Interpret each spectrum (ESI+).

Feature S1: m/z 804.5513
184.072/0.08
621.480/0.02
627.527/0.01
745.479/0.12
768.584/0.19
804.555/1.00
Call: Ion formula probably C46H79NO8P+. It comes off at 129 s.
Assigned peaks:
m/z 184.072 C5H15NO4P+
m/z 745.479 C43H70O8P+
m/z 804.555 C46H79NO8P+ (precursor)

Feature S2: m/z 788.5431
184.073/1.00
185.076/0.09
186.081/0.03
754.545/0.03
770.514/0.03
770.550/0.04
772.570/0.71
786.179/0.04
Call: Likely the lipid PS 36:2 (C42H78NO10P, [M+H]+). It comes off at 136 s.

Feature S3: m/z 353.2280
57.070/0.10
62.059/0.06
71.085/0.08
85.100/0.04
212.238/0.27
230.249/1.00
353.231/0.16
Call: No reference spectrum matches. No confident formula. By mass alone: 71.085 C5H11+, 62.059 C2H8NO+, 57.070 C4H9+. It comes off at 135 s.

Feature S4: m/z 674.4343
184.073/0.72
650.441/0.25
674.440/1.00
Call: Likely the lipid PS O-29:3 (C35H64NO9P, [M+H]+). It comes off at 129 s.
Assigned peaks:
m/z 184.073 C5H15NO4P+
m/z 674.440 C35H65NO9P+ (precursor)

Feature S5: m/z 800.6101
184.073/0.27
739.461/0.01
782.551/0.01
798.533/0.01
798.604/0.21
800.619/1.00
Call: Ion formula probably C45H87NO8P+. It comes off at 130 s.

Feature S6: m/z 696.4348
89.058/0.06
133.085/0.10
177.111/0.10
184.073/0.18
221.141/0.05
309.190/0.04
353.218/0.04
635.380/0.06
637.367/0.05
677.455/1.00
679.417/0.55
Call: Ion formula probably C30H66NO16+. A better scan would help confirm this. It comes off at 134 s.

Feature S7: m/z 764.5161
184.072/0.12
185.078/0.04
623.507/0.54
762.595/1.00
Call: Ion formula probably C41H76NNaO8P+. This ion alone may not settle the call. It comes off at 132 s.

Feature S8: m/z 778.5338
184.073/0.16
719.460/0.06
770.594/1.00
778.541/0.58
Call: Ion formula probably C44H77NO8P+. Some main peaks are unassigned, so the spectrum may be mixed. It comes off at 130 s.

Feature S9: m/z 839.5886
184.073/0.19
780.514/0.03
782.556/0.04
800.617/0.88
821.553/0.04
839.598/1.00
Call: Ion formula probably C46H84N2O9P+. It comes off at 130 s.

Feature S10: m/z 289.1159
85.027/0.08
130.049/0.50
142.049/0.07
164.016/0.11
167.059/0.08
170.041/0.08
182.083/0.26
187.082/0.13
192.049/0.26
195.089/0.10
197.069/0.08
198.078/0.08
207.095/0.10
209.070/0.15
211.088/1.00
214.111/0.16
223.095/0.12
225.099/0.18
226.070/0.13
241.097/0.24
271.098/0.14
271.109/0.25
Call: Ion formula probably C15H17N2O4+. It comes off at 137 s.
Assigned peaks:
m/z 85.027 C4H5O2+
m/z 130.049 C5H8NO3+
m/z 142.049 C6H8NO3+
m/z 167.059 C11H7N2+
m/z 195.089 C13H11N2+
m/z 197.069 C12H9N2O+
m/z 209.070 C13H9N2O+
m/z 211.088 C13H11N2O+
m/z 223.095 C12H15O4+
m/z 225.099 C14H13N2O+
m/z 241.097 C14H13N2O2+
m/z 271.109 C15H15N2O3+
Candidates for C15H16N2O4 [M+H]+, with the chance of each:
Apaziquone, Cn1c(C=CCO)c(CO)c2c1C(=O)C=C(N1CC1)C2=O: 0.07
OCC1OC(c2cccc(-c3ccccn3)n2)C(O)C1O: 0.04
not listed: 0.89

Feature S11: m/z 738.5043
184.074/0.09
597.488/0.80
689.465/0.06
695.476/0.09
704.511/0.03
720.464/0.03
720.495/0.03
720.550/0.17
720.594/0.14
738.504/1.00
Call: Ion formula probably C41H73NO8P+. Likely class: Glycerophospholipids. It comes off at 135 s.
Assigned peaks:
m/z 597.488 C39H65O4+
m/z 738.504 C41H73NO8P+ (precursor)

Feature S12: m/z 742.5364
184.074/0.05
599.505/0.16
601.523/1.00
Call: Ion formula C39H78NNaO8P+; adduct and structure open. This ion alone may not settle the call. It comes off at 134 s.

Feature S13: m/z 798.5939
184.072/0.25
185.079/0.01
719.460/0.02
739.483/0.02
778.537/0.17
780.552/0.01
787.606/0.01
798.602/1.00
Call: Ion formula probably C45H85NO8P+. It comes off at 130 s.
Assigned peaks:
m/z 184.072 C5H15NO4P+
m/z 798.602 C45H85NO8P+ (precursor)

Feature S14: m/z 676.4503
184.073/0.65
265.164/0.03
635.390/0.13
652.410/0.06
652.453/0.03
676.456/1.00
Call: Ion C35H67NO9P+, likely [M+H]+ of C35H66NO9P; structure open. It comes off at 130 s.
Assigned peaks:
m/z 265.164 C12H25O6+
m/z 676.456 C35H67NO9P+ (precursor)

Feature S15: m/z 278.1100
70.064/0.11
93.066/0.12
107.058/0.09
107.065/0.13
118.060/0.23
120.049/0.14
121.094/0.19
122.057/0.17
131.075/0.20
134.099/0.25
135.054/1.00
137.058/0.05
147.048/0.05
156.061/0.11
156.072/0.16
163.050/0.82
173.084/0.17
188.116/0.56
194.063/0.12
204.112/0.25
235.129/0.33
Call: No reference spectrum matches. No confident formula. Mass differences fit C2H2O3 to 204.112. By mass alone: 70.064 C4H8N+. It comes off at 136 s.

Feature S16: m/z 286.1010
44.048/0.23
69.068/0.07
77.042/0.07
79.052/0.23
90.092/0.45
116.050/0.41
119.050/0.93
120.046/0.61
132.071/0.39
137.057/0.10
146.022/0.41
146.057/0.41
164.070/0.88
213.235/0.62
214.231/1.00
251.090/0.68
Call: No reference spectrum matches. No confident formula. By mass alone: 90.092 C4H12NO+, 69.068 C5H9+, 44.048 C2H6N+. It comes off at 136 s.

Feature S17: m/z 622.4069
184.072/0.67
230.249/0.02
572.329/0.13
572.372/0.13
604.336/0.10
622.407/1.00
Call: Likely the lipid PC 23:1;O (C31H60NO9P, [M+H]+). It comes off at 137 s.
Assigned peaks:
m/z 184.072 C5H15NO4P+
m/z 622.407 C31H61NO9P+ (precursor)

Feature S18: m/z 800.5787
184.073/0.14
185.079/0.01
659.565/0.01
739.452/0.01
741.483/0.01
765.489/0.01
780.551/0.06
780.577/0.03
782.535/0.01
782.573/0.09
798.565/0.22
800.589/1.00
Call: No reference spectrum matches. No confident formula. Mass differences fit H2O to 782.573, HF to 780.577. It comes off at 134 s.

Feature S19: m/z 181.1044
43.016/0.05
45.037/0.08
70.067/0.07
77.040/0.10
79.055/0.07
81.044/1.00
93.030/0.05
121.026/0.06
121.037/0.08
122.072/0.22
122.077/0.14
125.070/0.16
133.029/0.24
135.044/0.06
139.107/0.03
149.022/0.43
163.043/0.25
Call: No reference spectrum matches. No confident formula. By mass alone: 79.055 C6H7+. It comes off at 128 s.

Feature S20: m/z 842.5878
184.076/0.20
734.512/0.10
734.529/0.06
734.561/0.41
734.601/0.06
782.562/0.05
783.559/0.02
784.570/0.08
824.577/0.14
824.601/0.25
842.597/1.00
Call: Ion formula probably C46H85NO10P+. It comes off at 137 s.
Assigned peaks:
m/z 184.076 C12H10NO+
m/z 782.562 C44H81NO8P+
m/z 783.559 C44H80O9P+
m/z 824.577 C46H83NO9P+
m/z 842.597 C46H85NO10P+ (precursor)

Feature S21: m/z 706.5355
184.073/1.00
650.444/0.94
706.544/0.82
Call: Likely the lipid PC 30:0 (C38H76NO8P, [M+H]+). It comes off at 135 s.

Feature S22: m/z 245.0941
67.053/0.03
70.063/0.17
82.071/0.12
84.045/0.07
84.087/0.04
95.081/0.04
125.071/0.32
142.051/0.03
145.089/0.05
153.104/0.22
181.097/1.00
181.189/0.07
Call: Tentatively Cyclo(L-Pro-OMet), C[S+]([O-])CCC1NC(=O)C2CCCN2C1=O or a related isomer (C10H16N2O3S, [M+H]+). Likely class: Carboxylic acids and derivatives. It comes off at 129 s.
Assigned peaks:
m/z 84.045 C4H6NO+
m/z 125.071 C6H9N2O+
m/z 181.097 C9H13N2O2+
Candidates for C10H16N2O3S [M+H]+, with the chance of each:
Cyclo(L-Pro-OMet), C[S+]([O-])CCC1NC(=O)C2CCCN2C1=O: 0.63
not listed: 0.37

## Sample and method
Study design: Metabolites in vinegar were profiled by UPLC-QTOF-MS.
Preparation in this study: UPLC-QTOF-MS of vinegar, positive mode.
Run type: pooled QC
Method: positive mode UPLC-QTOF
Title: Analysis of metabolites in vinegar using UPLC-Qtof-MS
